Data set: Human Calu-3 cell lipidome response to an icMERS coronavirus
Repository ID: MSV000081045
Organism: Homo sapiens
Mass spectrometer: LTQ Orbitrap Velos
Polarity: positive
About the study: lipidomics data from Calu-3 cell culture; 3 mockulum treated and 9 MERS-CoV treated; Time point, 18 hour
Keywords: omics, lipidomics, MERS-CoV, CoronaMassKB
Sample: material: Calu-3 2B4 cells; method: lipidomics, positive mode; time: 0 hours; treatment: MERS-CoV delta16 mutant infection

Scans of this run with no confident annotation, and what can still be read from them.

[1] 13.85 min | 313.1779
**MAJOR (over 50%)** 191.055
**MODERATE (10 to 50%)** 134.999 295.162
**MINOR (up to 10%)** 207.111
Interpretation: The ion is C20H25O3+. This scan alone may not settle the call. Much of the strong signal is not assigned to this ion.

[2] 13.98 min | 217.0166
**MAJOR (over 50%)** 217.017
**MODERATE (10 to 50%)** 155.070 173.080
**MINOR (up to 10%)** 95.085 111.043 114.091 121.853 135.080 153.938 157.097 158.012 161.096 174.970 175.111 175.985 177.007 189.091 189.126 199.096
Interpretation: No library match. Formula: undetermined. By mass alone: 111.043 C6H7O2+.

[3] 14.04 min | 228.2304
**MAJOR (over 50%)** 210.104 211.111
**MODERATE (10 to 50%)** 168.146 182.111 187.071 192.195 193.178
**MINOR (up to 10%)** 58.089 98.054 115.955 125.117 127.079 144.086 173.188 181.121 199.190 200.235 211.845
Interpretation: Best ion formula, uncertain: C14H30NO+. This scan alone may not settle the call. Much of the strong signal is not assigned to this ion.

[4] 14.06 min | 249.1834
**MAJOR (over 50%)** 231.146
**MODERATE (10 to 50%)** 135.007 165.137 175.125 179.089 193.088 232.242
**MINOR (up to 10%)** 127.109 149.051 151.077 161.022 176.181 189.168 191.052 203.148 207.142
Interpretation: The ion is C16H25O2+. This scan alone may not settle the call. Much of the strong signal is not assigned to this ion.

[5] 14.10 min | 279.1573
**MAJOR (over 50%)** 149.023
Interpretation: Likely formula C16H22O4 ([M+H]+, ion C16H23O4+). Class: Benzene and substituted derivatives. Confidence 0.99.
Possible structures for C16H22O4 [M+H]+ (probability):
- Dibutyl phthalate, CCCCOC(=O)c1ccccc1C(=O)OCCCC (0.30)
- Diisobutyl phthalate, CC(C)COC(=O)c1ccccc1C(=O)OCC(C)C (0.07)
- MEHP, CCCCC(CC)COC(=O)c1ccccc1C(=O)O (0.05)
- none of these (0.58)

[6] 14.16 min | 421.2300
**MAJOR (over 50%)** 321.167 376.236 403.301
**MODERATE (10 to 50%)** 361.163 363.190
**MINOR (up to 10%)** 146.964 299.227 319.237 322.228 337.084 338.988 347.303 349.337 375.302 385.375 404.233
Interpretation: The ion is C18H39NaO7P+. This scan alone may not settle the call.

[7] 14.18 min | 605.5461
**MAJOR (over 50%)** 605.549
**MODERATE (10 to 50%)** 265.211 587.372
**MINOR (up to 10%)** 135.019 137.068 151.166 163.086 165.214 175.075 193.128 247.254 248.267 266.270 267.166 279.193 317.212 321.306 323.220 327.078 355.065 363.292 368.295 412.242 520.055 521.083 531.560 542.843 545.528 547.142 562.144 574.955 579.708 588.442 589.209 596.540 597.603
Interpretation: The ion is C39H73O4+. This scan alone may not settle the call.

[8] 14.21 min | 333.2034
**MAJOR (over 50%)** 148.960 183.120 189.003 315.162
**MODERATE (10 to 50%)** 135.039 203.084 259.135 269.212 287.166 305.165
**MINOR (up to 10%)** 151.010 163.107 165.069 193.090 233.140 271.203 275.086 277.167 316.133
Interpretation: Best ion formula, uncertain: C20H29O4+. Much of the strong signal is not assigned to this ion.
